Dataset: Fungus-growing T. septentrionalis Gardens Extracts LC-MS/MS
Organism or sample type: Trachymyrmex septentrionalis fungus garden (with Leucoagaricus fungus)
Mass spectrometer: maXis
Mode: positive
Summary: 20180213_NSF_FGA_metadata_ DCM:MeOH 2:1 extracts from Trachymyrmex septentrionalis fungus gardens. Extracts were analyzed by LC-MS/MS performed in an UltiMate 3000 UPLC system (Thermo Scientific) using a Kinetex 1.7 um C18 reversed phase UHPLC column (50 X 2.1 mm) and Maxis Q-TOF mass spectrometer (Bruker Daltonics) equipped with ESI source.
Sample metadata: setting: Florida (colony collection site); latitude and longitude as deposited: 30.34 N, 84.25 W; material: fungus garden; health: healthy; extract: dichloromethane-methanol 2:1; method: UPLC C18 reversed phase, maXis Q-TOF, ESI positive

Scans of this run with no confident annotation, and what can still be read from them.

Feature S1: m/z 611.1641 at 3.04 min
strong (>30%): 287.0571 [C15H11O6+]
medium (5-30%): 127.0398 [C6H7O3+] 219.0249 226.0709 288.0616 333.0527 345.1152 470.0927 477.1218 540.2798
Result: Best ion formula, uncertain: C27H31O16+.

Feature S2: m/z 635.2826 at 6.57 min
strong (>30%): 189.0523 [C9H10NaO3+] 216.0733 410.1722 635.2784 [C34H44NaO10+ precursor]
medium (5-30%): 215.0644 217.0834 [C11H14NaO3+] 233.0800 427.1751 441.1574 [C24H25O8+ (loss of C10H19NaO2)] 441.1860 [C23H30NaO7+ (loss of C11H14O3)]
Result: Best ion formula, uncertain: C34H44NaO10+.

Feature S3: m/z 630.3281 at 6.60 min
strong (>30%): 193.0867 [C11H13O3+] 195.1021 [C11H15O3+]
medium (5-30%): 108.0545 161.0611 [C10H9O2+] 163.0761 [C10H11O2+] 167.0730 [C12H9N+•] 167.1005 196.1077 197.1100 221.1172 [C13H17O3+]
Result: Best ion formula, uncertain: C34H48NO10+. This ion alone may not settle the call.

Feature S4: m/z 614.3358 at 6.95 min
strong (>30%): 209.1164 [C12H17O3+]
medium (5-30%): 178.0932 181.0872 [C10H13O3+] 182.0867 194.0979 [C14H12N+] 210.1205
weak (<5%): 121.0651 [C8H9O+] 157.1037 214.1671
Result: C34H48NO9+; most likely C34H44O9 as [M+NH4]+. No structure assigned. A better scan would help confirm this.
Structure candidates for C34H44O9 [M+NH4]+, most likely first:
  CC=Cc1cc(OC)c(OC(C)Cc2cc(OC)c(OC(C)Cc3cc(OC)c(OC)c(OC)c3)c(OC)c2)c(OC)c1 0.24
  not listed 0.76

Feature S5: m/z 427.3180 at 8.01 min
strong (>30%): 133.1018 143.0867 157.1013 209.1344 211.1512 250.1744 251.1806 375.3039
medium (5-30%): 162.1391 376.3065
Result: Best ion formula, uncertain: C28H43O3+. A better scan would help confirm this.

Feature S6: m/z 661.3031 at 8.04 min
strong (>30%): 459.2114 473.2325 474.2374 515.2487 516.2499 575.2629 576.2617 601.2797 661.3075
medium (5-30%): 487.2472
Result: Mass differences fit C2H4O2 to 601.2797, C6H10O4 to 515.2487.

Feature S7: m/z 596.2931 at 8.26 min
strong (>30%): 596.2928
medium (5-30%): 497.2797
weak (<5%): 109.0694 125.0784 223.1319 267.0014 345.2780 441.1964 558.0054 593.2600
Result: Unknown.

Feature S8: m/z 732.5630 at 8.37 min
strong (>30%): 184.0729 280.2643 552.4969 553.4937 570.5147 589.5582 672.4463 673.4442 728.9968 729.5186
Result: Mass differences fit C6H10O5 to 570.5147, C6H12O6 to 552.4969.

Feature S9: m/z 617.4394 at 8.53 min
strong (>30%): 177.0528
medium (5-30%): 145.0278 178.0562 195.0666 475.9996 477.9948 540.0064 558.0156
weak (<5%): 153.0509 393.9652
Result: C37H61O7+; most likely C37H60O7 as [M+H]+. No structure assigned. Much of the strong signal is not assigned to this ion.

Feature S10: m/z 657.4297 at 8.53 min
strong (>30%): 657.4368 [C37H62NaO8+ precursor]
medium (5-30%): 109.1017 [C8H13+] 167.0974 173.1227 201.1263 204.0951 [C16H12+•] 225.1285 [C16H17O+] 270.1398 313.1533 504.2667 [C26H41NaO8+•]
Result: Best ion formula, uncertain: C37H62NaO8+. This ion alone may not settle the call.

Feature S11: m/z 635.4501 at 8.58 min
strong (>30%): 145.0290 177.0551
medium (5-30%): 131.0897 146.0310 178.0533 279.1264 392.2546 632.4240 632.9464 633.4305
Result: Best ion formula, uncertain: C37H63O8+.

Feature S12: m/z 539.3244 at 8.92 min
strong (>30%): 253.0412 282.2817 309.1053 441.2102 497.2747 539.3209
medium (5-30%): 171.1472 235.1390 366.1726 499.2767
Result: The ion is C31H49NaO4P+. This ion alone may not settle the call. Much of the strong signal is not assigned to this ion.

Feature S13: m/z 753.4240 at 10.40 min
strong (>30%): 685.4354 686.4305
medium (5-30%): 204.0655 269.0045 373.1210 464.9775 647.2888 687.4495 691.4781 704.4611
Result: No confident match or formula.
